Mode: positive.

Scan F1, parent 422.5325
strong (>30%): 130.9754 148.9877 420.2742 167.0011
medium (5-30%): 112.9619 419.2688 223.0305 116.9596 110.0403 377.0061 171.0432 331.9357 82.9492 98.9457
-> Likely inorganic or metal-containing ion. Confidence 0.80. tR 4.8 min.

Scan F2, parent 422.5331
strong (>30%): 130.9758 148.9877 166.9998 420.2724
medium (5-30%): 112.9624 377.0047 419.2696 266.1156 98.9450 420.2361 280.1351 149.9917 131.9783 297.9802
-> Likely inorganic or metal-containing ion. Confidence 0.80. tR 4.7 min.

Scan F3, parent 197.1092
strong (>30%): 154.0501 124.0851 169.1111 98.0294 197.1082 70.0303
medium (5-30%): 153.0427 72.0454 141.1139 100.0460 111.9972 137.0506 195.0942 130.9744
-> Unknown. tR 3.9 min.

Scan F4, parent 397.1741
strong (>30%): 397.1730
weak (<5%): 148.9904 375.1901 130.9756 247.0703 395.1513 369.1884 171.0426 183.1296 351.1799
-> Ion formula probably C20H26N2NaO5+. This scan alone may not settle the call. tR 4.6 min.

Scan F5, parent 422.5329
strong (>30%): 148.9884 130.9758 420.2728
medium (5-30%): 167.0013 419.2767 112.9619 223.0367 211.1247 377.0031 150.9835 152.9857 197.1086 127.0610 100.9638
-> Likely inorganic or metal-containing ion. Confidence 0.80. tR 4.8 min.

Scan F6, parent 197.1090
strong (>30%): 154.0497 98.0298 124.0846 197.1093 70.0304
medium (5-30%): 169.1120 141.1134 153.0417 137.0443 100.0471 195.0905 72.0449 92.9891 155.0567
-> Not annotated. tR 4.7 min.

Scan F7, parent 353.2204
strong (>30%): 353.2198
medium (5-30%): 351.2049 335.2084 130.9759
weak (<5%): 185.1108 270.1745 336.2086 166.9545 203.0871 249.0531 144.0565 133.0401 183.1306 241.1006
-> Neutral losses: H2O to 335.2084. tR 4.1 min.

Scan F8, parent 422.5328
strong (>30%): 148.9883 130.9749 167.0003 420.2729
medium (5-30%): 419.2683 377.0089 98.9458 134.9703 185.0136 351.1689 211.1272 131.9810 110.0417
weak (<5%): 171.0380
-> Likely inorganic or metal-containing ion. Confidence 0.80. tR 4.7 min.

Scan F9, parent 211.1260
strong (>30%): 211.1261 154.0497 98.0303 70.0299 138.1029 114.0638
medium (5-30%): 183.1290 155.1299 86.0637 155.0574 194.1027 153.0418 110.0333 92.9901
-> No annotation. tR 4.5 min.

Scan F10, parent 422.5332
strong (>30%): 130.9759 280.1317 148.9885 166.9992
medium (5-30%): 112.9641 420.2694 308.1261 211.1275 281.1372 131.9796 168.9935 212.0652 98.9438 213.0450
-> Likely inorganic or metal-containing ion. This scan alone may not settle the call. Confidence 0.78. tR 4.5 min.

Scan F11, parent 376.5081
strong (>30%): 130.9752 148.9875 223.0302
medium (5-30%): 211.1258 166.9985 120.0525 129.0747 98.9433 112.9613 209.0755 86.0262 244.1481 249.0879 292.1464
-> Likely inorganic or metal-containing ion. This scan alone may not settle the call. Confidence 0.78. tR 4.3 min.

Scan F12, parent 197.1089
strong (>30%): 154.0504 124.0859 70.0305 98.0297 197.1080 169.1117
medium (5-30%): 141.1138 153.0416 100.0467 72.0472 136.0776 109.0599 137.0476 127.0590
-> Unassigned. tR 4.0 min.

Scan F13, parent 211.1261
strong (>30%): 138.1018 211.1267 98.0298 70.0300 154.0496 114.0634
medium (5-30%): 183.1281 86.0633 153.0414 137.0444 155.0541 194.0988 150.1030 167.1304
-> Not annotated. tR 4.6 min.

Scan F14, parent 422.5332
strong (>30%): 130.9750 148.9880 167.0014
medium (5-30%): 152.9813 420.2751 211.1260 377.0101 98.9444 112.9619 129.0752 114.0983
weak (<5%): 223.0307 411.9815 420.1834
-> Likely inorganic or metal-containing ion. Confidence 0.80. tR 4.4 min.

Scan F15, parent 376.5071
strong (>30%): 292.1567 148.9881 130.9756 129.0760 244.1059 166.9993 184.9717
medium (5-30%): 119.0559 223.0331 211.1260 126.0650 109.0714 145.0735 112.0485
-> Likely inorganic or metal-containing ion. This scan alone may not settle the call. Confidence 0.78. tR 4.4 min.

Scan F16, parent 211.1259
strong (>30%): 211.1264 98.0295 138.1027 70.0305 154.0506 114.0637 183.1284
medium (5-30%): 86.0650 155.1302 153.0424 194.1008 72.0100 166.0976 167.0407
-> Unknown. tR 3.9 min.

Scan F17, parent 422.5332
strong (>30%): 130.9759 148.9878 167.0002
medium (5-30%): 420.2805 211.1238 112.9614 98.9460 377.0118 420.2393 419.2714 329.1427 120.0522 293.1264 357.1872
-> Likely inorganic or metal-containing ion. Confidence 0.80. tR 4.4 min.

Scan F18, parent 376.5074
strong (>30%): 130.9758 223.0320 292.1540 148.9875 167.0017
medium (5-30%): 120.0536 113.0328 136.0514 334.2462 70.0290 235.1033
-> Likely inorganic or metal-containing ion. This scan alone may not settle the call. Confidence 0.78. tR 4.3 min.

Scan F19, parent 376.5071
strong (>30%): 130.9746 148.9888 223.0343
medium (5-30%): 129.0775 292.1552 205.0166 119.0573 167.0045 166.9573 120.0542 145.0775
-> Likely inorganic or metal-containing ion. This scan alone may not settle the call. Confidence 0.78. tR 4.4 min.

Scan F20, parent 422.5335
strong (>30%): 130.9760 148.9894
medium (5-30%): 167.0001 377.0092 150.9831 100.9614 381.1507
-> Likely inorganic or metal-containing ion. Confidence 0.80. tR 5.4 min.

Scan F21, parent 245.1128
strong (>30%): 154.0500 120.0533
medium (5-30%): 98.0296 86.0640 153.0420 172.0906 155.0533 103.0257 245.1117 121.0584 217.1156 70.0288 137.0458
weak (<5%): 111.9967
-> Neutral losses: C3H9NO2 to 154.0500. Fragments with one fitting formula: 154.0500 C7H8NO3+, 137.0458 C5H5N4O+, 70.0288 C3H4NO+. tR 3.0 min.

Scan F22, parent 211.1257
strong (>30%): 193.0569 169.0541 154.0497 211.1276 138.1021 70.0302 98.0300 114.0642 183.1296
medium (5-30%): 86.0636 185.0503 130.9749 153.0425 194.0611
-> Neutral losses: CO to 183.1296. tR 4.0 min.

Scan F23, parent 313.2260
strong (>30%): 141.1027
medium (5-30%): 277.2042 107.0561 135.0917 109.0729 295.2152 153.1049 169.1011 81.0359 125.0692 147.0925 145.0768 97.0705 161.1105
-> Neutral losses: H2O to 295.2152, 2 H2O to 277.2042. Fragments with one fitting formula: 169.1011 C13H13+, 141.1027 C7H13N2O+, 135.0917 C8H11N2+. tR 4.1 min.

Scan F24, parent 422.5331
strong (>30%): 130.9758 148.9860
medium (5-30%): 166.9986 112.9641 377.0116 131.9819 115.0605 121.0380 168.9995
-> Likely inorganic or metal-containing ion. Confidence 0.80. tR 5.3 min.

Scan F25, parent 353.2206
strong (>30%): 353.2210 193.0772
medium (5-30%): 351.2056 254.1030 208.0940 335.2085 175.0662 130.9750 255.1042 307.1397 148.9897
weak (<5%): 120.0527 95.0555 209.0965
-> Neutral losses: H2O to 335.2085. tR 4.1 min.

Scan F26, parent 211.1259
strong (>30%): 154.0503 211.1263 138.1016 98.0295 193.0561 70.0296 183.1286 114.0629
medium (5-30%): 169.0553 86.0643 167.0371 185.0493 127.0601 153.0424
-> Unassigned. tR 4.0 min.

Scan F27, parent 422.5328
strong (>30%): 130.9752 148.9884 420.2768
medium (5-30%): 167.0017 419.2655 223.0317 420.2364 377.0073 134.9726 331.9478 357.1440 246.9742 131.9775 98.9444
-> Likely inorganic or metal-containing ion. Confidence 0.80. tR 4.8 min.

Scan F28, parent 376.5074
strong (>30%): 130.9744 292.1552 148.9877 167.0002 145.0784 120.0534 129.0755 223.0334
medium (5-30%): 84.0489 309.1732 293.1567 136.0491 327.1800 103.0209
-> Likely inorganic or metal-containing ion. This scan alone may not settle the call. Confidence 0.78. tR 4.3 min.

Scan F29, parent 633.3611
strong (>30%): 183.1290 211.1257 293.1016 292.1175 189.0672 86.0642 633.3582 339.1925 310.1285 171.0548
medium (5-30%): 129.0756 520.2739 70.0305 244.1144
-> No annotation. tR 2.9 min.

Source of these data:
Sample origin: Staphylococcus sp.
Mass spectrometer: impact HD
Material: culture extract of skin isolate
Extract: SPE HLB, 100% MeOH elution
Setting: human skin isolate
Medium: TSB
Data set: Human Skin Microbiome Isolates
